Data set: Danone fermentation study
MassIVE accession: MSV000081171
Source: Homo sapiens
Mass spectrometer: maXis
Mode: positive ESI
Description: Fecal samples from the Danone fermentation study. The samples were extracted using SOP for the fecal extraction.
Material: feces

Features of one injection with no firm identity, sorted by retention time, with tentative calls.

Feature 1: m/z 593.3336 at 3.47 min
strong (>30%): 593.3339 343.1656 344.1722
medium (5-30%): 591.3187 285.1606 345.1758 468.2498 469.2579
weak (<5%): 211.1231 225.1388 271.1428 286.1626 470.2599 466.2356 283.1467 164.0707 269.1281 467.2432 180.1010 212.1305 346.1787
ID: Ion C33H45N4O6+, likely [M+H]+ of C33H44N4O6; structure open. Likely class: Tetrapyrroles and derivatives.
Chance of each structure for C33H44N4O6 [M+H]+: 0.12 CCC1=C(C)C(=O)NC1CC1=NC(=Cc2[nH]c(CC3NC(=O)C(CC)C3C)c(C)c2CCC(=O)O)C(CCC(=O)O)=C1C (in silico); 0.04 CCC=C(C)C(Cc1[nH]c(C=C2N=C(CC3NC(=O)C(C)=C3CC)C(C)=C2CCC(=O)O)c(CCC(=O)O)c1C)NC=O; 0.84 other
Fragment ions: 593.3339 = precursor; 469.2579 = C28H37O6+; 468.2498 = C31H34NO3+; 344.1722 = C19H24N2O4+•; 343.1656 = C22H21N3O+•

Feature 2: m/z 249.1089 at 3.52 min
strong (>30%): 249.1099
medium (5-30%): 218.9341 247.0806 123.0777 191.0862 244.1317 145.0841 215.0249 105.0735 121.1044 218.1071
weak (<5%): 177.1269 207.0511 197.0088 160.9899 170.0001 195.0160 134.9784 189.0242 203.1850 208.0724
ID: Ion formula probably C12H18NaO4+. A better scan would help confirm this.

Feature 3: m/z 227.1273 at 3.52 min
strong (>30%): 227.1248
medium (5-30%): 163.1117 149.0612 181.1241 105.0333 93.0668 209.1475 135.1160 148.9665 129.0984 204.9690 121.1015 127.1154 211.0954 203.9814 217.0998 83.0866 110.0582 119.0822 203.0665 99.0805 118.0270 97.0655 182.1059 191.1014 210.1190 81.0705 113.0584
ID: Precursor loses CH3NO to 182.1059, CH2O2 + H2O to 163.1117. Small ions: 135.1160 C10H15+, 99.0805 C6H11O+.

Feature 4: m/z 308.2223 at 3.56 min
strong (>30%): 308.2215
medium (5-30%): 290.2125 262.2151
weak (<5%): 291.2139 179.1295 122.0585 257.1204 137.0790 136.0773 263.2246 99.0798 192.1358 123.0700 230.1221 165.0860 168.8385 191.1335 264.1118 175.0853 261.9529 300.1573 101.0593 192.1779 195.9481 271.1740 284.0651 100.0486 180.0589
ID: Composition C18H30NO3+; not identified further. A better scan would help confirm this.

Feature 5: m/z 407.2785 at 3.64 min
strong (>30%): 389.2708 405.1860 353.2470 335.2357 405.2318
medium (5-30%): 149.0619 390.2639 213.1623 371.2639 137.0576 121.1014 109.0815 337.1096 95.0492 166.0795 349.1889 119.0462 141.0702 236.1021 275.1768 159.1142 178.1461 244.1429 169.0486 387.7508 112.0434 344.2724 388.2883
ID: Ion C24H39O5+, likely [M+H]+ of C24H38O5; structure open.

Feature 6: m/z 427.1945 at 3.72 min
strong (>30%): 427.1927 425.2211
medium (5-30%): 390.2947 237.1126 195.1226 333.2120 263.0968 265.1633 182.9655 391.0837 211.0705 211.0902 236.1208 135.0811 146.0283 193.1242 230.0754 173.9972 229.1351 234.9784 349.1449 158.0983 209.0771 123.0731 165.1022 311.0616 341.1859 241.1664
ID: Ion formula probably C19H32NaO9+. This ion alone may not settle the call.

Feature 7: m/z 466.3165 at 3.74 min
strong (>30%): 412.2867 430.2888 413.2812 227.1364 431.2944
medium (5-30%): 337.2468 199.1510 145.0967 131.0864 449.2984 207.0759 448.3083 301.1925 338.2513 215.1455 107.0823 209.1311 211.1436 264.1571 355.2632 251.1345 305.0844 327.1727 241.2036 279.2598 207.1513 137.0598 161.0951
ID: Ion C26H44NO6+, likely [M+H]+ of C26H43NO6; structure open.

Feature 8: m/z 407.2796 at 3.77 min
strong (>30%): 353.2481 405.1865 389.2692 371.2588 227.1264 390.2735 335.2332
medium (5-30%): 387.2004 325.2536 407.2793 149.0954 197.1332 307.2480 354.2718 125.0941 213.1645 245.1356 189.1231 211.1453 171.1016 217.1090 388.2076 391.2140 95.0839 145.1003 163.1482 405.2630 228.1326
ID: Ion C24H39O5+, likely [M+H]+ of C24H38O5; structure open.

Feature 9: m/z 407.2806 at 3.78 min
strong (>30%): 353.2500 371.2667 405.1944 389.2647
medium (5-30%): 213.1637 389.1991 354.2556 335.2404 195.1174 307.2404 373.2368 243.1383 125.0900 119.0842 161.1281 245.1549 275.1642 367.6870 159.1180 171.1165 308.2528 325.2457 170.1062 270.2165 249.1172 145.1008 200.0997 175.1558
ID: Composition C24H39O5+; not identified further. A better scan would help confirm this.

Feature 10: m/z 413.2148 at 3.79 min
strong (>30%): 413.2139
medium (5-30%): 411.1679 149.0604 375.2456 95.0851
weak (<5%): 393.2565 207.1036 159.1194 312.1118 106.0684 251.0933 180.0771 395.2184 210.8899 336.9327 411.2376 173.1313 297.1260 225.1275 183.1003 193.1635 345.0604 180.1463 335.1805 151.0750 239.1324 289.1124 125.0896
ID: Ion formula probably C19H34NaO8+. This ion alone may not settle the call.

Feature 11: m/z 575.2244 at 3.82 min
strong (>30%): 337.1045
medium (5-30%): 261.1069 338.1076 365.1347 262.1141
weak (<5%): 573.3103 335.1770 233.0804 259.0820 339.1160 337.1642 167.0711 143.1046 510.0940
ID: Ion formula probably C31H36NaO9+.
Fragment ions: 365.1347 = C20H22NaO5+

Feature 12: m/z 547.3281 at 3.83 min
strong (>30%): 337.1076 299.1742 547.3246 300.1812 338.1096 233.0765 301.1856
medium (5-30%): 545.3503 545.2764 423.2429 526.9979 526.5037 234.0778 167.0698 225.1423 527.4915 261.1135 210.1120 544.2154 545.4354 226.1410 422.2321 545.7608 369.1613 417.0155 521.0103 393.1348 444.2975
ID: Ion formula probably C32H43N4O4+. A better scan would help confirm this.

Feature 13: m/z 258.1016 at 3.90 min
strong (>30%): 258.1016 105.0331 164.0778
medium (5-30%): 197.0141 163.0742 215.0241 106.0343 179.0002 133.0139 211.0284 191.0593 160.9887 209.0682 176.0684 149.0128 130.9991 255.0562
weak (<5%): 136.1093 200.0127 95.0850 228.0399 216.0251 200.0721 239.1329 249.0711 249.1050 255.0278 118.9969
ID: Likely calcium adduct ion: CaC10H20NO4+.

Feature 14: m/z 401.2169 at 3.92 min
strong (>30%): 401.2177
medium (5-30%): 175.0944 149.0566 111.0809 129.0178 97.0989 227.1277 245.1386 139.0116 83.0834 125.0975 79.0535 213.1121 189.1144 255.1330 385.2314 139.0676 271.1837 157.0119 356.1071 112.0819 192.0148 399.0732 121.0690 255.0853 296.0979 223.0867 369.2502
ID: Ion formula probably C20H33O8+. A better scan would help confirm this.

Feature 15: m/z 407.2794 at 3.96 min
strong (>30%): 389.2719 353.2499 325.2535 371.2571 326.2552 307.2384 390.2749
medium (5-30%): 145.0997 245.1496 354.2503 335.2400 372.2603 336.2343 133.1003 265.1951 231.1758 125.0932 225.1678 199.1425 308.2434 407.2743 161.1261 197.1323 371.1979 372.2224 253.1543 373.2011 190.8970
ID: Ion C24H39O5+, likely [M+H]+ of C24H38O5; structure open.

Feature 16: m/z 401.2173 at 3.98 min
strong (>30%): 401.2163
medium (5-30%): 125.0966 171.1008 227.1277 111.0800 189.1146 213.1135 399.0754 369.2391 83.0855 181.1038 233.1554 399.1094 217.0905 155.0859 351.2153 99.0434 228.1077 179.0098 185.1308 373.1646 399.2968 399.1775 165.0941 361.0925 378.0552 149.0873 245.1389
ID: Ion formula probably C20H33O8+. A better scan would help confirm this.

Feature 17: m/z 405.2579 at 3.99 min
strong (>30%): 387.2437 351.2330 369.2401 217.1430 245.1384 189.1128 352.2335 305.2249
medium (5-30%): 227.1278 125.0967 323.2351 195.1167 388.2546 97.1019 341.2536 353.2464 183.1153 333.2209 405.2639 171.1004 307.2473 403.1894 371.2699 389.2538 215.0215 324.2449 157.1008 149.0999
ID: Precursor loses H2S to 371.2699. Small ions: 157.1008 C12H13+.

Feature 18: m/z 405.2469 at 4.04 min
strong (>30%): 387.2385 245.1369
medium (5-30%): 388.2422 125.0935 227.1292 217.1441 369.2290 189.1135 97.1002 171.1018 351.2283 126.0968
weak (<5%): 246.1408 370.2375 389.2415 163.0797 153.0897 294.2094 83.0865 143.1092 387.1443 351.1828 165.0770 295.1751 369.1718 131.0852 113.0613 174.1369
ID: Ion formula probably C20H37O8+. A better scan would help confirm this.

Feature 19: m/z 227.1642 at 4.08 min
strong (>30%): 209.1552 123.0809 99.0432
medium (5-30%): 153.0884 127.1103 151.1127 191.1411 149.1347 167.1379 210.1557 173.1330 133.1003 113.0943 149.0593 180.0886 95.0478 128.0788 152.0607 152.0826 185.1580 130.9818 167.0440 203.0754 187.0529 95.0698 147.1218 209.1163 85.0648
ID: Ion formula probably C13H23O3+.
